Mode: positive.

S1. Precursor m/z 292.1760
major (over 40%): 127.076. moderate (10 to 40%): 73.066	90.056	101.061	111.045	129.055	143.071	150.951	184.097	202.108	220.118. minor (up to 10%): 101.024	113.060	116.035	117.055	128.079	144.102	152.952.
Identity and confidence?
Formula candidates: C13H26NO6+ (81% of fragment height). Top candidate: [M+H]+ of C13H25NO6. If C13H26NO6+: fragments: 220.118 C9H18NO5+, 202.108 C9H16NO4+, 144.102 C7H14NO2+, 143.071 C7H11O3+, 129.055 C6H9O3+, 127.076 C7H11O2+, 117.055 C5H9O3+, 116.035 C4H6NO3+, 113.060 C6H9O2+, 111.045 C6H7O2+, 101.061 C5H9O2+, 101.024 C4H5O3+, 90.056 C3H8NO2+, 73.066 C4H9O+. RT 2.5 min.

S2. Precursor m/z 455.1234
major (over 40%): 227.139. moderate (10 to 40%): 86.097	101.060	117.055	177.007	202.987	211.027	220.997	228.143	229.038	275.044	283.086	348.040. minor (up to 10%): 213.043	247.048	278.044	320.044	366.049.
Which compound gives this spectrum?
Small ions: 117.055 C5H9O3+, 101.060 C5H9O2+, 86.097 C5H12N+. Formula candidates: C18H23N4O8S+ (97% of fragment height). RT 2.5 min.

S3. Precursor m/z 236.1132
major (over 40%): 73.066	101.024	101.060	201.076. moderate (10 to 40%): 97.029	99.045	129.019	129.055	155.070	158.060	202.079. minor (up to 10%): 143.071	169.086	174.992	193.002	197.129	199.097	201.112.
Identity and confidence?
Likely formula C9H14O6 ([M+NH4]+, ion C9H18NO6+). RT 2.5 min.
Peak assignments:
73.066 = C4H9O+
97.029 = C5H5O2+
99.045 = C5H7O2+
101.024 = C4H5O3+
101.060 = C5H9O2+
129.019 = C5H5O4+
129.055 = C6H9O3+
143.071 = C7H11O3+ (C2H7NO3 lost)
155.070 = C8H11O3+ (CH7NO3 lost)
201.076 = C9H13O5+ (H2O + NH3 lost)

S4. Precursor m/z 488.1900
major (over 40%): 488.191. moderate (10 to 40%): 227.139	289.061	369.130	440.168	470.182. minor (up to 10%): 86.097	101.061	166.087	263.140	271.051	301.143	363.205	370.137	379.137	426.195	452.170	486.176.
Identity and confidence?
Neutral losses: H2O to 470.182. Small ions: 101.061 C5H9O2+, 86.097 C5H12N+. RT 2.5 min.

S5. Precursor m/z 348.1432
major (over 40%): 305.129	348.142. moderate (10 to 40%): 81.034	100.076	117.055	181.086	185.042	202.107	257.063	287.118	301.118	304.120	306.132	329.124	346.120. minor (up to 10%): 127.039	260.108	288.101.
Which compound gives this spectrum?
Small ions: 117.055 C5H9O3+, 100.076 C5H10NO+, 81.034 C5H5O+. RT 2.6 min.

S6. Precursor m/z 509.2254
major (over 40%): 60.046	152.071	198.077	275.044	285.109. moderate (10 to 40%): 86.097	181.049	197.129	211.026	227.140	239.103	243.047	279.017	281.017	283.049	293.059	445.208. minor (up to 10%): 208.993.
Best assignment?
Small ions: 86.097 C5H12N+, 60.046 C2H6NO+. RT 2.6 min.

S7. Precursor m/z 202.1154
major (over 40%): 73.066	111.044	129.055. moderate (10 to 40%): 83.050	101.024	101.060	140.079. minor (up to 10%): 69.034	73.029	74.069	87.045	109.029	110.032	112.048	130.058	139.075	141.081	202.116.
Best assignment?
Composition C10H17O4+; not identified further. What was isolated is the M+1 isotope of that ion. RT 2.6 min.

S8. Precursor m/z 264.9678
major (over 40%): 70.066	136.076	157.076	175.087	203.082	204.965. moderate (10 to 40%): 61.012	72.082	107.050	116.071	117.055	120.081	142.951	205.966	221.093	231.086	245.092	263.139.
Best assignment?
No annotation. RT 2.6 min.

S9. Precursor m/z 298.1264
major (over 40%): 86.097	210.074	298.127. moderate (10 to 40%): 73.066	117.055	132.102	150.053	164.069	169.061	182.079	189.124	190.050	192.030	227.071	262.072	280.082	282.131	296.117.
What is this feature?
Small ions: 117.055 C5H9O3+, 86.097 C5H12N+, 73.066 C4H9O+. RT 2.6 min.

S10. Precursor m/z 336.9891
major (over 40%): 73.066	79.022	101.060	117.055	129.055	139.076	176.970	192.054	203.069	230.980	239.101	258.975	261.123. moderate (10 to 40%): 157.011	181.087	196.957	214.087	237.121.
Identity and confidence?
Likely inorganic or metal-containing ion. This scan alone may not settle the call. RT 2.6 min.

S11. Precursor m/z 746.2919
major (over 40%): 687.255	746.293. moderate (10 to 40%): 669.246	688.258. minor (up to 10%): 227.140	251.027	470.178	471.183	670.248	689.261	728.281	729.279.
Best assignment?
Formula candidates: C39H44N3O12+ (83% of fragment height). RT 2.6 min.

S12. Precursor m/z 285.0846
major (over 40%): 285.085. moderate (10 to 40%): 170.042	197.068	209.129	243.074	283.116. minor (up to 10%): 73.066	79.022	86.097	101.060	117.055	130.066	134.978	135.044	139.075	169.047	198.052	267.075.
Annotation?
Likely formula C13H14N2O4 ([M+Na]+, ion C13H14N2NaO4+). RT 2.6 min.
Peak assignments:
73.066 = C4H9O+
101.060 = C5H9O2+
117.055 = C5H9O3+
130.066 = C9H8N+
135.044 = C8H7O2+
139.075 = C8H11O2+
169.047 = C6H10NaO4+
170.042 = C5H9NNaO4+
197.068 = C10H10N2NaO+ (C3H4O3 lost)
198.052 = C10H9NNaO2+ (C3H5NO2 lost)
243.074 = C11H12N2NaO3+ (C2H2O lost)
267.075 = C13H12N2NaO3+ (H2O lost)

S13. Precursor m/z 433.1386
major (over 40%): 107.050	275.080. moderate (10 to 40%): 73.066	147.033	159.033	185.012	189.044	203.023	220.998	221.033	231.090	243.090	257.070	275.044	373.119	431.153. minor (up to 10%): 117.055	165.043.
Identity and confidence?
Neutral losses: C2H4O2 to 373.119. Small ions: 117.055 C5H9O3+, 107.050 C7H7O+, 73.066 C4H9O+. RT 2.6 min.

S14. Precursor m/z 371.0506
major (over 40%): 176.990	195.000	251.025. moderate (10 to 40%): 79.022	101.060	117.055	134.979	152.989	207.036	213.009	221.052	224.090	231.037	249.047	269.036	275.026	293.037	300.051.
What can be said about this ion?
Small ions: 117.055 C5H9O3+, 101.060 C5H9O2+. RT 2.6 min.

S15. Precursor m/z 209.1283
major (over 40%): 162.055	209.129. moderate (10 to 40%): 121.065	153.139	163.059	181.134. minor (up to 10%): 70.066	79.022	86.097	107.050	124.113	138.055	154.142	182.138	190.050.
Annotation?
Composition C11H17N2O2+; not identified further. Another ion of the same compound would help confirm this. RT 2.6 min.

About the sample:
Organism or sample type: Fusarium fujikuroi
Acquired on: Q Exactive
Treatment: unconditioned medium control
Medium: low-nitrogen ICI medium (6 mM NH4NO3)
Material: culture extract
Data set: Fusarium
